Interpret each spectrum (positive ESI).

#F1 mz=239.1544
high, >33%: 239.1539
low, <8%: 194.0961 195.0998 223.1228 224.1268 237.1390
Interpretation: Composition C16H19N2+; not identified further. Observed at 16.5 min.

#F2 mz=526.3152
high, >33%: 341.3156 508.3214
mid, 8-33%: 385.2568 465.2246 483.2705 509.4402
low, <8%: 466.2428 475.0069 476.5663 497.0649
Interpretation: Composition C24H49NO9P+; not identified further. A better scan would help confirm this. Observed at 16.4 min.

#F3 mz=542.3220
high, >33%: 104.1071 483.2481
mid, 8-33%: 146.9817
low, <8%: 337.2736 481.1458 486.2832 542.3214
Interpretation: Likely formula C26H50NO7P ([M+Na]+, ion C26H50NNaO7P+). Observed at 15.6 min.
Fragment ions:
  104.1071: C5H14NO+
  146.9817: C2H5NaO4P+
  337.2736: C21H37O3+
  483.2481: C23H41NaO7P+ loss of C3H9N
  542.3214: C26H50NNaO7P+ precursor

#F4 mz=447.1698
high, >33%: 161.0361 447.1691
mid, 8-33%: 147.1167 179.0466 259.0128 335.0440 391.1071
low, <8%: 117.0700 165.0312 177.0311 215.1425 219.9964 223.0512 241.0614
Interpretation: Precursor loses C4H8 to 391.1071. Low-mass fragments fit 147.1167 C11H15+, 117.0700 C9H9+. Formula: undetermined. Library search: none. Observed at 17.8 min.

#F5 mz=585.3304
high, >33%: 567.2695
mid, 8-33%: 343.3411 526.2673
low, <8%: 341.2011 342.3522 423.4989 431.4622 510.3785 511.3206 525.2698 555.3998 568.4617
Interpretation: Ion formula probably C27H52O11P+. What was isolated is the M+2 isotope of that ion. Observed at 17.0 min.

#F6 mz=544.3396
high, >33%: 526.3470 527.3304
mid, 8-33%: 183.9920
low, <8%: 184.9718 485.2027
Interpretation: Composition C28H51NO7P+; not identified further. A better scan would help confirm this. Some main peaks are unassigned, so the spectrum may be mixed. Observed at 14.7 min.

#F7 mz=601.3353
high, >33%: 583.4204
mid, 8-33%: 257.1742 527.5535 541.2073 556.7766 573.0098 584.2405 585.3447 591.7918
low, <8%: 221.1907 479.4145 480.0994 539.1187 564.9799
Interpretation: Composition C27H54O12P+; not identified further. This ion alone may not settle the call. Some main peaks are unassigned, so the spectrum may be mixed. Observed at 16.7 min.

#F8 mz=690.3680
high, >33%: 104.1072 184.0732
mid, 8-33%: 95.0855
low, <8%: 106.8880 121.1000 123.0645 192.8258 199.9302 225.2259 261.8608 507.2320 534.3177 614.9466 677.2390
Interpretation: Low-mass fragments fit 104.1072 C5H14NO+, 95.0855 C7H11+. Possible markers: 104.1072 (choline). Ranked ion formulas (unconfirmed): C37H58NO7P2+, score 0.12; C33H56NO14+, score 0.09. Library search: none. Observed at 17.4 min.

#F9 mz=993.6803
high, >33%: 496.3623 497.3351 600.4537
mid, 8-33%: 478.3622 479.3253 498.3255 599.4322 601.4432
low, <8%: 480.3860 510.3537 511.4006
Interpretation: Ion formula probably C48H101N2O14P2+. What was isolated is the M+2 isotope of that ion. Observed at 17.2 min.

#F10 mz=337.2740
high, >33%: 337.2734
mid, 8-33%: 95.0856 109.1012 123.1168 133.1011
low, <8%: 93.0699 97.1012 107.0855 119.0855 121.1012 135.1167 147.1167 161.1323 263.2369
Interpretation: Probably MG 18:2, C21H38O4, as [M+H-H2O]+. Observed at 14.9 min.
Fragment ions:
  93.0699: C7H9+
  95.0856: C7H11+
  97.1012: C7H13+
  107.0855: C8H11+
  109.1012: C8H13+
  119.0855: C9H11+
  121.1012: C9H13+
  123.1168: C9H15+
  133.1011: C10H13+
  135.1167: C10H15+
  147.1167: C11H15+ loss of C10H22O3
  161.1323: C12H17+ loss of C9H20O3
  263.2369: C18H31O+ loss of C3H6O2
  337.2734: C21H37O3+ precursor

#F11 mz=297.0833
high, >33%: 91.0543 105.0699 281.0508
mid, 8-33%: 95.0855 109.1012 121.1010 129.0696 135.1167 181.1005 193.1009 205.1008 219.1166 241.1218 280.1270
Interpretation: Low-mass fragments fit 129.0696 C10H9+, 105.0699 C8H9+, 95.0855 C7H11+, 91.0543 C7H7+. Possible markers: 91.0543 (benzyl or tropylium). Formula: undetermined. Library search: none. Observed at 15.1 min.

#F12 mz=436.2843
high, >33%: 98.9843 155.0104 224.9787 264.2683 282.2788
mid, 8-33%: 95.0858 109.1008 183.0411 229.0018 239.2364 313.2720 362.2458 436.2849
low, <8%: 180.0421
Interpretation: A weak lead: LPE O-16:2, C21H42NO6P, [M+H]+. Observed at 17.7 min.
Fragment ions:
  95.0858: C7H11+
  98.9843: H4O4P+
  109.1008: C8H13+
  155.0104: C3H8O5P+
  180.0421: C5H11NO4P+
  183.0411: C5H12O5P+
  239.2364: C16H31O+ loss of C5H12NO5P
  264.2683: C18H34N+ loss of C3H9O6P
  282.2788: C18H36NO+ loss of C3H7O5P
  362.2458: C18H37NO4P+ loss of C3H6O2
  436.2849: C21H43NO6P+ precursor

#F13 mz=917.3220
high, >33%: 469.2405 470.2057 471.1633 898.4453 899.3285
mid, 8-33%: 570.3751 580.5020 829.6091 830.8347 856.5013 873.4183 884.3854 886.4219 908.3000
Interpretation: Ion formula probably C34H58N2NaO25+. Observed at 14.3 min.
Candidates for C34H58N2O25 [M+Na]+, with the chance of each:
  0.05 Man2GlcNAcFucGlcNAc, CC(=O)NC1C(OC2C(CO)OC(O)C(NC(C)=O)C2OC2OC(C)C(O)C(O)C2O)OC(CO)C(OC2OC(COC3OC(CO)C(O)C(O)C3O)C(O)C(O)C2O)C1O
  0.04 CC(=O)NC1C(OC2C(CO)OC(OC3C(O)C(CO)OC(O)C3NC(C)=O)C(OC3OC(C)C(O)C(O)C3O)C2O)OC(CO)C(OC2OC(CO)C(O)C(O)C2O)C1O
  0.03 CC(=O)NC1C(O)OC(CO)C(O)C1OC1OC(CO)C(O)C(OC2OC(CO)C(O)C(OC3OC(CO)C(O)C(O)C3O)C2NC(C)=O)C1OC1OC(C)C(O)C(O)C1O
  0.03 CC(=O)NC1C(OC2C(O)C(CO)OC(OC3C(O)C(CO)OC(OC4C(O)C(O)OC(CO)C4O)C3NC(C)=O)C2OC2OC(C)C(O)C(O)C2O)OC(CO)C(O)C1O
  0.03 CC(=O)NC1C(OC2C(O)OC(CO)C(O)C2O)OC(COC2OC(CO)C(O)C(OC3OC(C)C(O)C(OC4OC(CO)C(O)C(O)C4NC(C)=O)C3O)C2O)C(O)C1O
  0.82 other

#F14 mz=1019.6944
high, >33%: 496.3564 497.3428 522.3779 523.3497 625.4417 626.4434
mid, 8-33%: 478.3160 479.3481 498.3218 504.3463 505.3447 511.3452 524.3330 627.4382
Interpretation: Ion formula probably C56H100NaO14+. This ion alone may not settle the call. Observed at 17.2 min.

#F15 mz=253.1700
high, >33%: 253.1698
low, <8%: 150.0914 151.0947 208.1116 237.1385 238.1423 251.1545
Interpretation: Composition C17H21N2+; not identified further. Observed at 16.5 min.

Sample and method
Source: Homo sapiens
Instrument: LTQ Orbitrap Velos
Study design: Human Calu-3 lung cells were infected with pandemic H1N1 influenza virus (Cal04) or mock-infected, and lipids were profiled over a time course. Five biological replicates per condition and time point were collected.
Sample: time: 36 h; material: cultured lung cells, lipid extract; extract: MPLEx chloroform/methanol, organic phase (lipids); method: lipidomics LC-MS/MS, positive mode, C18 column, LTQ Orbitrap Velos; strain: Calu-3; treatment: mock infection
Project: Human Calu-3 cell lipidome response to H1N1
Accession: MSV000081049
